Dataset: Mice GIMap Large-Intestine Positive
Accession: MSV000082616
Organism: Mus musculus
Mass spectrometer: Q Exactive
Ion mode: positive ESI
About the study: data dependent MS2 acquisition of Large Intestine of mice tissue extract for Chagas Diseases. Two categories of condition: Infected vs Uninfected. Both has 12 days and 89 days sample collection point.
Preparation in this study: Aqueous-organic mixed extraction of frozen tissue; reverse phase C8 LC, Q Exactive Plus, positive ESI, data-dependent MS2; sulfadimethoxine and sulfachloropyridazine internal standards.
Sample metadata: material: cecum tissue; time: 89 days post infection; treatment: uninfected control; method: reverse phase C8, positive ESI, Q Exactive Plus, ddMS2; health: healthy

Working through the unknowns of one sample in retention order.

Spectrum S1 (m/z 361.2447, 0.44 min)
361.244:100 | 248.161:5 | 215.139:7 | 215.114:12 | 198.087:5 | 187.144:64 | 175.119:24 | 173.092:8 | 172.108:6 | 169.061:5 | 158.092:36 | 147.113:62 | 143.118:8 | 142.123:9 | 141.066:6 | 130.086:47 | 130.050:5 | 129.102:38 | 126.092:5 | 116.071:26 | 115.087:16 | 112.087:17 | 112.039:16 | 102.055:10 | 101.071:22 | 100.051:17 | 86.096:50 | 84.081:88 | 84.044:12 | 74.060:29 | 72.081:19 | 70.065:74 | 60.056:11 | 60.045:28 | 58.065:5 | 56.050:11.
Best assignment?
Tentatively threonylisoleucyllysine, CCC(C)C(NC(=O)C(N)C(C)O)C(=O)NC(CCCCN)C(=O)O or a related isomer (C16H32N4O5, [M+H]+).
Chance of each structure for C16H32N4O5 [M+H]+: threonylisoleucyllysine, CCC(C)C(NC(=O)C(N)C(C)O)C(=O)NC(CCCCN)C(=O)O: 0.10 | threonylleucyllysine, CC(C)CC(NC(=O)C(N)C(C)O)C(=O)NC(CCCCN)C(=O)O: 0.09 | something else: 0.81
Annotated peaks: 56.050 C3H6N+ | 58.065 C3H8N+ | 60.045 C2H6NO+ | 70.065 C4H8N+ | 72.081 C4H10N+ | 74.060 C3H8NO+ | 84.044 C4H6NO+ | 84.081 C5H10N+ | 86.096 C5H12N+ | 100.051 C3H6N3O+ | 101.071 C4H9N2O+ | 102.055 C4H8NO2+ | 112.039 C5H6NO2+ | 112.087 C5H10N3+ | 115.087 C5H11N2O+ | 116.071 C5H10NO2+ | 126.092 C7H12NO+ | 129.102 C6H13N2O+ | 130.050 C5H8NO3+ | 130.086 C6H12NO2+ | 141.066 C6H9N2O2+ | 142.123 C8H16NO+ | 143.118 C7H15N2O+ | 147.113 C6H15N2O2+ | 158.092 C6H12N3O2+ | 169.061 C7H9N2O3+ | 172.108 C7H14N3O2+ | 173.092 C7H13N2O3+ | 175.119 C6H15N4O2+ | 187.144 C9H19N2O2+ | 198.087 C8H12N3O3+ | 215.114 C8H15N4O3+ | 215.139 C10H19N2O3+ | 248.161 C10H22N3O4+ | 361.244 C16H33N4O5+ precursor

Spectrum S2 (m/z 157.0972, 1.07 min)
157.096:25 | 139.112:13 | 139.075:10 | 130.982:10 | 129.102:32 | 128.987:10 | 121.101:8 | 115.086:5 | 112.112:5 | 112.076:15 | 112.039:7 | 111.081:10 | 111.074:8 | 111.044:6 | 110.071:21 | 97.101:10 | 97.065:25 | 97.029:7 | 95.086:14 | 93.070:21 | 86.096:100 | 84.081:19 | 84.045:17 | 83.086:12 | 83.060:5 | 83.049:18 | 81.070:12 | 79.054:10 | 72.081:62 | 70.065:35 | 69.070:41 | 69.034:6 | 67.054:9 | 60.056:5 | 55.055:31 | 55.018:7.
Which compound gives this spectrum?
Ion C7H13N2O2+, likely [M+H]+ of C7H12N2O2; structure open.
Annotated peaks: 55.018 C3H3O+ | 55.055 C4H7+ | 67.054 C5H7+ | 69.034 C4H5O+ | 69.070 C5H9+ | 70.065 C4H8N+ | 72.081 C4H10N+ | 79.054 C6H7+ | 81.070 C6H9+ | 83.049 C5H7O+ | 83.060 C4H7N2+ | 83.086 C6H11+ | 84.045 C4H6NO+ | 84.081 C5H10N+ | 86.096 C5H12N+ | 97.029 C5H5O2+ | 97.065 C6H9O+ | 111.044 C6H7O2+ | 112.039 C5H6NO2+ | 112.076 C6H10NO+ | 115.086 C5H11N2O+ | 129.102 C6H13N2O+ | 157.096 C7H13N2O2+ precursor

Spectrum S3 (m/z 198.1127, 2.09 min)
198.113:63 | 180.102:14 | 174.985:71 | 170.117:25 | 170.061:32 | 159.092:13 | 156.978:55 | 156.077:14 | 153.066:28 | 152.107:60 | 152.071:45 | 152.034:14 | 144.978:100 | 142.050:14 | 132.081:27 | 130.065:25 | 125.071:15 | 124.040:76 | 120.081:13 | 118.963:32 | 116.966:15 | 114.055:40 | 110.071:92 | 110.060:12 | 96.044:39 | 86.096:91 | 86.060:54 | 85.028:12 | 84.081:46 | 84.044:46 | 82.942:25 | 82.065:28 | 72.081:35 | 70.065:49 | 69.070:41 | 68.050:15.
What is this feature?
Best ion formula, uncertain: C10H16NO3+.
Annotated peaks: 68.050 C4H6N+ | 69.070 C5H9+ | 70.065 C4H8N+ | 72.081 C4H10N+ | 82.065 C5H8N+ | 84.044 C4H6NO+ | 84.081 C5H10N+ | 85.028 C4H5O2+ | 86.060 C4H8NO+ | 86.096 C5H12N+ | 96.044 C5H6NO+ | 110.060 C6H8NO+ | 114.055 C5H8NO2+ | 120.081 C8H10N+ | 124.040 C6H6NO2+ | 130.065 C9H8N+ | 132.081 C9H10N+ | 142.050 C6H8NO3+ | 152.071 C8H10NO2+ | 152.107 C9H14NO+ | 170.117 C9H16NO2+ | 180.102 C10H14NO2+ | 198.113 C10H16NO3+ precursor

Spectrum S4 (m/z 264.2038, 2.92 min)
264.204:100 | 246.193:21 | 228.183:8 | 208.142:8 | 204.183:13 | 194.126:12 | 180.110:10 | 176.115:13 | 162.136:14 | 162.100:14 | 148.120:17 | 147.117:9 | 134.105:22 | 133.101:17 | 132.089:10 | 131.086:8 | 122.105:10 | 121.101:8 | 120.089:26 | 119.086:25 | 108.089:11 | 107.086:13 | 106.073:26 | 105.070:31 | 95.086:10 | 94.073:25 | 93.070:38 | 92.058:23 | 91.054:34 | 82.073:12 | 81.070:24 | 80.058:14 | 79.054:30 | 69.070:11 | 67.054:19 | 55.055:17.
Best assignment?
Composition C17H27O2+; not identified further. What was isolated is the M+1 isotope of that ion.

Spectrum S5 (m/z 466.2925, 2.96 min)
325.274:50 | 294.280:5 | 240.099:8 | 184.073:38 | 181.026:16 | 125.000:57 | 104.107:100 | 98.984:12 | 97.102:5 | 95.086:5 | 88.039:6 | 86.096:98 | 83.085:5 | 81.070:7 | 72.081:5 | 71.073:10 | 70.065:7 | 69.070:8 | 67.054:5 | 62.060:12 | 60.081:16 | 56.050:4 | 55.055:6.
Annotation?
Composition C22H45NO7P+; not identified further. This scan alone may not settle the call.
Annotated peaks: 55.055 C4H7+ | 56.050 C3H6N+ | 60.081 C3H10N+ | 62.060 C2H8NO+ | 67.054 C5H7+ | 69.070 C5H9+ | 70.065 C4H8N+ | 72.081 C4H10N+ | 81.070 C6H9+ | 83.085 C6H11+ | 86.096 C5H12N+ | 88.039 C3H6NO2+ | 95.086 C7H11+ | 97.102 C7H13+ | 98.984 H4O4P+ | 104.107 C5H14NO+ | 125.000 C2H6O4P+ | 181.026 C5H10O5P+ | 184.073 C5H15NO4P+ | 240.099 C8H19NO5P+ | 294.280 C19H36NO+ | 325.274 C20H37O3+

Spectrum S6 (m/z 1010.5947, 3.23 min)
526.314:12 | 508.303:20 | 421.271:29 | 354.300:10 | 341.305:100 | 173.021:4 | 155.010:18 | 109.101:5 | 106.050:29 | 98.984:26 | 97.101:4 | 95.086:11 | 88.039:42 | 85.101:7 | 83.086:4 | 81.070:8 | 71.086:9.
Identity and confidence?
Small ions: 109.101 C8H13+, 106.050 C3H8NO3+, 95.086 C7H11+, 88.039 C3H6NO2+, 85.101 C6H13+, 81.070 C6H9+, 71.086 C5H11+. No formula scored well. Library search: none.

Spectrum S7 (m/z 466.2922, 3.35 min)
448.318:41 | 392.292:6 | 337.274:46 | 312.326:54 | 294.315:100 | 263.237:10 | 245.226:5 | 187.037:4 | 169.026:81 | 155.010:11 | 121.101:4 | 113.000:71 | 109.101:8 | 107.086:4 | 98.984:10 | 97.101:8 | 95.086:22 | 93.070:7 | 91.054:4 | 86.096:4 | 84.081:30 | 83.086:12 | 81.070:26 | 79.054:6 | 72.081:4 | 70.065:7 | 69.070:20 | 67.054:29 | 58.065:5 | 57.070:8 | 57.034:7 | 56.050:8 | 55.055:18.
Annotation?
Best ion formula, uncertain: C22H45NO7P+.
Chance of each structure: CCCCCC=CCC=CCCCCCCCC(=O)OCC(O)COP(=O)(O)OC as [M+NH4]+: 0.12 | LPE(17:1/0:0), CCCCCCC1CC1CCCCCCCC(=O)OCC(O)COP(=O)(O)OCCN as [M+H]+: 0.03 | something else: 0.85
Annotated peaks: 55.055 C4H7+ | 56.050 C3H6N+ | 57.034 C3H5O+ | 57.070 C4H9+ | 58.065 C3H8N+ | 67.054 C5H7+ | 69.070 C5H9+ | 70.065 C4H8N+ | 72.081 C4H10N+ | 79.054 C6H7+ | 81.070 C6H9+ | 83.086 C6H11+ | 84.081 C5H10N+ | 86.096 C5H12N+ | 91.054 C7H7+ | 93.070 C7H9+ | 95.086 C7H11+ | 97.101 C7H13+ | 98.984 H4O4P+ | 107.086 C8H11+ | 109.101 C8H13+ | 113.000 CH6O4P+ | 121.101 C9H13+ | 155.010 C3H8O5P+ | 169.026 C4H10O5P+ | 187.037 C4H12O6P+ | 245.226 C18H29+ | 263.237 C18H31O+ | 294.315 C20H40N+ | 312.326 C20H42NO+ | 337.274 C21H37O3+ | 392.292 C20H43NO4P+

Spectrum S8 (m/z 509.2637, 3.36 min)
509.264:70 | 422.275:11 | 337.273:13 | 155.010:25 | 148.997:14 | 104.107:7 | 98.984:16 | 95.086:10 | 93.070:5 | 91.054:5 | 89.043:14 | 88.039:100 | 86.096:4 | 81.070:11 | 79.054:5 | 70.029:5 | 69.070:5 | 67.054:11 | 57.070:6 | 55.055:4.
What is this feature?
Best ion formula, uncertain: C25H43NaO7P+. This spectrum alone may not be enough to confirm it.

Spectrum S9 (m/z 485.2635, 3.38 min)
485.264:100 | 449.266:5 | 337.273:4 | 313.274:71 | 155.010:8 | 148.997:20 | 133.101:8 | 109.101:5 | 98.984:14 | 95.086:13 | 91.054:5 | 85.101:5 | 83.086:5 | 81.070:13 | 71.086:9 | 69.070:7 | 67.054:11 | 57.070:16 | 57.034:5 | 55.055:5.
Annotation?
Ion C23H43NaO7P+, likely [M+Na]+ of C23H43O7P; structure open.
Chance of each structure for C23H43O7P [M+Na]+: CCCCCC=CCC=CCCCCCCCC(=O)OCC(O)COP(=O)(O)OCC: 0.44 | CCCCCC=CCC=CCCCCCCCC(=O)OC(CO)COP(=O)(O)OCC (in silico): 0.03 | something else: 0.53
Annotated peaks: 55.055 C4H7+ | 57.034 C3H5O+ | 57.070 C4H9+ | 67.054 C5H7+ | 69.070 C5H9+ | 71.086 C5H11+ | 81.070 C6H9+ | 83.086 C6H11+ | 85.101 C6H13+ | 91.054 C7H7+ | 95.086 C7H11+ | 109.101 C8H13+ | 133.101 C10H13+ | 148.997 C2H7NaO4P+ | 313.274 C19H37O3+ | 337.273 C21H37O3+ | 449.266 C22H42O7P+ | 485.264 C23H43NaO7P+ precursor

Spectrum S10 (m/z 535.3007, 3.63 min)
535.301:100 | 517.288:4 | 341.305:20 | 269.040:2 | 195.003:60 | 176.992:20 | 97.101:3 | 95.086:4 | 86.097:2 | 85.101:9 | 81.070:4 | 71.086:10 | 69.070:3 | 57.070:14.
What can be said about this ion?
Probably LPG 18:0, C24H49O9P, as [M+Na]+.
Annotated peaks: 57.070 C4H9+ | 69.070 C5H9+ | 71.086 C5H11+ | 81.070 C6H9+ | 85.101 C6H13+ | 95.086 C7H11+ | 97.101 C7H13+ | 176.992 C3H7NaO5P+ | 195.003 C3H9NaO6P+ | 341.305 C21H41O3+ | 535.301 C24H49NaO9P+ precursor

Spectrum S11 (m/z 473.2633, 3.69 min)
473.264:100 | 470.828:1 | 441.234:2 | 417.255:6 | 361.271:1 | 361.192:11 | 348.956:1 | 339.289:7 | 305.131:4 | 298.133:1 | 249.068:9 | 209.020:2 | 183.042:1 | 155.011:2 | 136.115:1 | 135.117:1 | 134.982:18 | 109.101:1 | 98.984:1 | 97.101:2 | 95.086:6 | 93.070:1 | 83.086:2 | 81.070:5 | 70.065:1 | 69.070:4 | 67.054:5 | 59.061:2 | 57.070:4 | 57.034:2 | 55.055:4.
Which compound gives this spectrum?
Best ion formula, uncertain: C22H43NaO7P+. This scan alone may not settle the call.
Chance of each structure for C22H43O7P [M+Na]+: CCCCCCCCC=CCCCCCCCC(=O)OCC(O)COP(=O)(O)OC: 0.30 | CCCCCCCCC=CCCCCCCCC(=O)OC(CO)COP(=O)(O)OC: 0.05 | something else: 0.65
Annotated peaks: 55.055 C4H7+ | 57.034 C3H5O+ | 57.070 C4H9+ | 67.054 C5H7+ | 69.070 C5H9+ | 81.070 C6H9+ | 83.086 C6H11+ | 93.070 C7H9+ | 95.086 C7H11+ | 97.101 C7H13+ | 109.101 C8H13+ | 134.982 CH5NaO4P+ | 135.117 C10H15+ | 339.289 C21H39O3+ | 361.271 C21H38NaO3+ | 473.264 C22H43NaO7P+ precursor

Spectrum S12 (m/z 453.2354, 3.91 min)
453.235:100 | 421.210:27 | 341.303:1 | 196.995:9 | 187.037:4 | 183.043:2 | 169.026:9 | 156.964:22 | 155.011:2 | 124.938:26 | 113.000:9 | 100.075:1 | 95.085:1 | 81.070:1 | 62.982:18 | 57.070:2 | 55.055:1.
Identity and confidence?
Precursor loses CH4O to 421.210. Small ions: 81.070 C6H9+, 57.070 C4H9+. No formula scored well. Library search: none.

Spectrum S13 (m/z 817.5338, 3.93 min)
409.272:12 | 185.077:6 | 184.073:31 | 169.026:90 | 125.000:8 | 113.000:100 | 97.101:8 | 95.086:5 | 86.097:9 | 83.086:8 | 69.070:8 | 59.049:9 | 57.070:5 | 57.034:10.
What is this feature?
Small ions: 97.101 C7H13+, 95.086 C7H11+, 86.097 C5H12N+, 83.086 C6H11+, 69.070 C5H9+, 59.049 C3H7O+, 57.034 C3H5O+. No formula scored well. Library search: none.

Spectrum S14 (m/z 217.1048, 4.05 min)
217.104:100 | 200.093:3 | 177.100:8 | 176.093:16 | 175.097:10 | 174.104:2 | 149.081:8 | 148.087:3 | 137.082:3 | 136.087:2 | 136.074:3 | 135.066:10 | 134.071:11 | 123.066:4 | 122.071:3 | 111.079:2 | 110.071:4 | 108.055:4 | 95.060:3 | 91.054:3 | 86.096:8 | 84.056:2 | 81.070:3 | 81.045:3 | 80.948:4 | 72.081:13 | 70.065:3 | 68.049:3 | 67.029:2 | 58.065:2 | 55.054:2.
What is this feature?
Small ions: 148.087 C8H10N3+, 137.082 C6H9N4+, 136.087 C7H10N3+, 135.066 C6H7N4+, 134.071 C7H8N3+, 122.071 C6H8N3+, 110.071 C5H8N3+, 108.055 C5H6N3+, 95.060 C5H7N2+, 91.054 C7H7+, 86.096 C5H12N+, 84.056 C3H6N3+, 81.070 C6H9+, 81.045 C4H5N2+, 72.081 C4H10N+, 70.065 C4H8N+, 68.049 C4H6N+, 67.029 C3H3N2+, 58.065 C3H8N+, 55.054 C4H7+. Often a marker: 110.071 (histidine immonium), 91.054 (benzyl or tropylium), 86.096 (leucine or isoleucine immonium); isomers are possible. No formula scored well. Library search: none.

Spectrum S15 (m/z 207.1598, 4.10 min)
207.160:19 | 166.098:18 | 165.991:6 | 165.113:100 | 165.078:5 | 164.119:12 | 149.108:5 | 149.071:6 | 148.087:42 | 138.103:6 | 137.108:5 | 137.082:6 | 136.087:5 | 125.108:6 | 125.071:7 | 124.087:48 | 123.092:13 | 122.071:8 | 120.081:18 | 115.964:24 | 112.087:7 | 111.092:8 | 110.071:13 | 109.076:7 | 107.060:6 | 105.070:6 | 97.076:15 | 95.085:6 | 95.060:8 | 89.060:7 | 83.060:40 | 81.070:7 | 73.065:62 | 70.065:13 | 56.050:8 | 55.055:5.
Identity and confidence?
Ion C11H19N4+, likely [M+H]+ of C11H18N4; structure open.
Annotated peaks: 55.055 C4H7+ | 56.050 C3H6N+ | 70.065 C4H8N+ | 81.070 C6H9+ | 83.060 C4H7N2+ | 95.060 C5H7N2+ | 95.085 C7H11+ | 97.076 C5H9N2+ | 105.070 C8H9+ | 107.060 C6H7N2+ | 109.076 C6H9N2+ | 110.071 C5H8N3+ | 111.092 C6H11N2+ | 112.087 C5H10N3+ | 120.081 C8H10N+ | 122.071 C6H8N3+ | 123.092 C7H11N2+ | 124.087 C6H10N3+ | 125.108 C7H13N2+ | 136.087 C7H10N3+ | 137.082 C6H9N4+ | 137.108 C8H13N2+ | 138.103 C7H12N3+ | 148.087 C8H10N3+ | 149.108 C9H13N2+ | 164.119 C9H14N3+ | 165.113 C8H13N4+ | 207.160 C11H19N4+ precursor

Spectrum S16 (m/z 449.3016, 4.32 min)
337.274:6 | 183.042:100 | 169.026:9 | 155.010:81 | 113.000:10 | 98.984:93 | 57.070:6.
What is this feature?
Best ion formula, uncertain: C23H46O6P+. This scan alone may not settle the call.
Annotated peaks: 57.070 C4H9+ | 98.984 H4O4P+ | 113.000 CH6O4P+ | 155.010 C3H8O5P+ | 169.026 C4H10O5P+ | 183.042 C5H12O5P+ | 337.274 C21H37O3+
